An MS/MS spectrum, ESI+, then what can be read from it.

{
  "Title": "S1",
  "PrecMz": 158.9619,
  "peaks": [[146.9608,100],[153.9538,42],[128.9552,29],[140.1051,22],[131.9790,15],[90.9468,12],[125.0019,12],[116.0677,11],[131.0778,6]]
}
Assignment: Reads as inorganic or metal-containing ion. This scan alone may not settle the call. Confidence 0.72. Elutes at 181 s.

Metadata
MS platform: maXis
Method: RP C18 LC-MS/MS positive, maXis qTOF
Run type: blank
Study: AMG 500 antibiotics 09222016
